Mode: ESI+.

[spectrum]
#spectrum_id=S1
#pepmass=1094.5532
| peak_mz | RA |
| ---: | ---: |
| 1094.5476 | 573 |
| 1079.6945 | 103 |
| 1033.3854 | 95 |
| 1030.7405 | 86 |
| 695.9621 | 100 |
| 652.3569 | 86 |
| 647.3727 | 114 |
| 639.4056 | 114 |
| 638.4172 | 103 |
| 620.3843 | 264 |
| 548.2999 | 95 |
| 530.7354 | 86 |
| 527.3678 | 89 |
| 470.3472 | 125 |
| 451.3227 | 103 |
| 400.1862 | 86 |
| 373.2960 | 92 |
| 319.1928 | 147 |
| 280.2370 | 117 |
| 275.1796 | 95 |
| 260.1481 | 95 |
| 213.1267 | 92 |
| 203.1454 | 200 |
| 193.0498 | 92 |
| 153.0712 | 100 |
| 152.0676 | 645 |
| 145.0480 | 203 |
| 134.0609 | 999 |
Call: Ion C55H84NO21+, likely [M+H]+ of C55H83NO21; structure open. tR 4.5 min.

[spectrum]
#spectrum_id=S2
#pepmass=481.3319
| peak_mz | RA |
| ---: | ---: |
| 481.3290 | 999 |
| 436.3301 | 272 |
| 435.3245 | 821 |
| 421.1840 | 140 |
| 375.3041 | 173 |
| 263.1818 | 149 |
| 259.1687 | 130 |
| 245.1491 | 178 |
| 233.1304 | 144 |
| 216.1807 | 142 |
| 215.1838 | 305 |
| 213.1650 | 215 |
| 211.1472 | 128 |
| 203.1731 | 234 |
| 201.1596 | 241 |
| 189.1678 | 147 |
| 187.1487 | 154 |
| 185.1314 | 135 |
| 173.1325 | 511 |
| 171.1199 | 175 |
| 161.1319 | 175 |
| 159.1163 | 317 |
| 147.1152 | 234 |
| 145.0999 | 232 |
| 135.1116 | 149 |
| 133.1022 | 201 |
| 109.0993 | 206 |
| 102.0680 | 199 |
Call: Mass differences fit CH2O2 to 435.3245. By mass alone: 173.1325 C13H17+, 161.1319 C12H17+, 159.1163 C12H15+, 135.1116 C5H15N2O2+. tR 4.5 min.

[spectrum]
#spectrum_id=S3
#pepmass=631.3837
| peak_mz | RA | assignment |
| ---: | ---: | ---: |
| 629.3440 | 145 |  |
| 627.3853 | 108 |  |
| 500.3476 | 159 |  |
| 499.3430 | 399 | C31H47O5+ |
| 483.3345 | 217 |  |
| 482.3376 | 168 | C31H46O4+• |
| 481.3291 | 999 | C31H45O4+ |
| 453.3484 | 102 | C34H45+ |
| 435.3294 | 185 | C23H47O7+ |
| 313.2141 | 115 | C21H29O2+ |
| 265.1668 | 136 |  |
| 233.1526 | 215 | C15H21O2+ |
| 221.1376 | 200 |  |
| 217.1369 | 96 |  |
| 215.1790 | 145 | C16H23+ |
| 203.1801 | 125 | C15H23+ |
| 203.1622 | 102 |  |
| 201.1651 | 259 |  |
| 198.1342 | 102 |  |
| 187.1488 | 236 | C14H19+ |
| 183.1168 | 96 | C14H15+ |
| 177.1140 | 261 |  |
| 173.1313 | 223 | C13H17+ |
| 157.1055 | 111 |  |
| 149.1318 | 198 | C11H17+ |
| 147.1192 | 170 |  |
| 133.0859 | 349 |  |
| 109.1006 | 125 | C8H13+ |
Call: Tentative composition C36H55O9+. (p = 0.83). tR 4.6 min.

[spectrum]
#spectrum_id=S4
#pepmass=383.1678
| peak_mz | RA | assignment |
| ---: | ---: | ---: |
| 383.1680 | 999 | C17H28NaO8+ (precursor) |
| 381.2311 | 15 |  |
| 381.1891 | 127 |  |
| 366.3190 | 19 |  |
| 365.3187 | 25 |  |
| 364.1917 | 18 |  |
| 363.2878 | 15 |  |
| 348.2898 | 17 |  |
| 346.1852 | 40 |  |
| 341.1210 | 12 | C14H22NaO8+ |
| 330.2872 | 14 |  |
| 327.1727 | 12 |  |
| 324.1538 | 23 |  |
| 323.1473 | 221 |  |
| 321.1637 | 22 |  |
| 301.1743 | 11 |  |
| 264.1284 | 16 |  |
| 263.1272 | 44 | C15H19O4+ |
| 221.1479 | 11 |  |
| 215.1541 | 14 |  |
| 177.1265 | 16 | C12H17O+ |
| 161.1269 | 12 |  |
| 159.1187 | 12 |  |
| 122.1076 | 34 |  |
| 121.1012 | 129 | C9H13+ |
| 93.0698 | 28 | C7H9+ |
| 83.0112 | 18 |  |
| 79.0511 | 18 |  |
Call: Tentative composition C17H28NaO8+. This scan alone may not settle the call. (p = 0.80). tR 4.6 min.

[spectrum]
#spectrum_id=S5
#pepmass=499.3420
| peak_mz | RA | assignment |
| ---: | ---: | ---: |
| 499.3426 | 631 | C31H47O5+ (precursor) |
| 497.2737 | 200 |  |
| 482.3383 | 300 |  |
| 481.3321 | 999 | C31H45O4+ |
| 469.3375 | 141 |  |
| 455.3549 | 165 |  |
| 454.3427 | 230 |  |
| 453.3365 | 778 | C30H45O3+ |
| 441.3033 | 220 |  |
| 435.3272 | 184 | C30H43O2+ |
| 376.3113 | 136 | C28H40+• |
| 375.3040 | 239 | C28H39+ |
| 247.1699 | 348 | C16H23O2+ |
| 245.1561 | 155 |  |
| 233.1522 | 315 | C15H21O2+ |
| 207.1733 | 208 | C14H23O+ |
| 201.1646 | 162 | C15H21+ |
| 189.1629 | 288 | C14H21+ |
| 187.1484 | 247 | C14H19+ |
| 185.1333 | 273 |  |
| 175.1455 | 245 |  |
| 174.1346 | 194 |  |
| 173.1314 | 467 | C13H17+ |
| 161.1311 | 408 |  |
| 159.1158 | 164 | C12H15+ |
| 149.1307 | 136 |  |
| 111.0786 | 208 |  |
| 83.0854 | 147 | C6H11+ |
Call: Ion C31H47O5+, likely [M+H]+ of C31H46O5; structure open. (p = 0.71). tR 4.6 min.

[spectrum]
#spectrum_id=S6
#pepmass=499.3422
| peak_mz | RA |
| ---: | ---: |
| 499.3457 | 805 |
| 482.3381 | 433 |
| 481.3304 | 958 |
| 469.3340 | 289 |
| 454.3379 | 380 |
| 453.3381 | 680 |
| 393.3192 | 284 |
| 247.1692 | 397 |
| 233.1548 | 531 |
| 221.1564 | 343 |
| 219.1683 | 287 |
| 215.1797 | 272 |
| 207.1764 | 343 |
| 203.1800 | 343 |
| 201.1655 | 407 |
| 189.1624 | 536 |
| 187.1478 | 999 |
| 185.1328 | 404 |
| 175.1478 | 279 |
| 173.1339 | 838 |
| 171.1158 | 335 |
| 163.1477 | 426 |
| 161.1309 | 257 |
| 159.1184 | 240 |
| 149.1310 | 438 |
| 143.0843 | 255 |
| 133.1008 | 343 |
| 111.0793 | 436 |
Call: Mass differences fit H2O to 481.3304, CH2O2 to 453.3381. By mass alone: 171.1158 C13H15+, 163.1477 C12H19+. tR 4.5 min.

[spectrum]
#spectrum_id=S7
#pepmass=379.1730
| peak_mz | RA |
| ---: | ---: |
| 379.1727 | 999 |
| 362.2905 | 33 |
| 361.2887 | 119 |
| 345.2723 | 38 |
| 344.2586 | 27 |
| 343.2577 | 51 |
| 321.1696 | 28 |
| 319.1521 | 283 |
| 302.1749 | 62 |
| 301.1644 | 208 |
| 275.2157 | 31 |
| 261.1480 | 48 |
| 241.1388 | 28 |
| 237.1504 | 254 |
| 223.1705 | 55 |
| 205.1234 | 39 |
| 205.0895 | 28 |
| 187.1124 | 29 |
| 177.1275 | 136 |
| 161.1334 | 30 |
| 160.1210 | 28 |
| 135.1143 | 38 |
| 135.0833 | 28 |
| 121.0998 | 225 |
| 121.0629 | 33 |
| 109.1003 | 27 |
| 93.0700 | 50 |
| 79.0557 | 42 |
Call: Tentative composition C18H28NaO7+. tR 4.6 min.

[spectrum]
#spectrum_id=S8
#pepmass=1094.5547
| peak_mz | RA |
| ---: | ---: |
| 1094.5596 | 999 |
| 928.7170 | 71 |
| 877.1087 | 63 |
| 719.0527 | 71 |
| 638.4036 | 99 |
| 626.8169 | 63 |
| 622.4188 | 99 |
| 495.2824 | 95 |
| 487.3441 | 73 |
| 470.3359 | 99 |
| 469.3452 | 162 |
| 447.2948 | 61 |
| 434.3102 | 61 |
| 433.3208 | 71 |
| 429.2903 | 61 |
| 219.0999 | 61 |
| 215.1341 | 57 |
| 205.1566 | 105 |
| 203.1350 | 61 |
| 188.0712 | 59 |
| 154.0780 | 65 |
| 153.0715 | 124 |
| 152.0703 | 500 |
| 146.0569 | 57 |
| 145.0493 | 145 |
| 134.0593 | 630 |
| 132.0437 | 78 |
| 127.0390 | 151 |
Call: By mass alone: 127.0390 C6H7O3+. tR 4.5 min.

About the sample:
Species: Homo sapiens
Mass spectrometer: maXis impact HD
Method: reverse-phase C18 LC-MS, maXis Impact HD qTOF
Material: stool (fecal swab)
Extract: 90% ethanol-water
Data set: American Gut Phase 1 - Metabolomics
Tags: human, stool, fecal, metabolome
Repository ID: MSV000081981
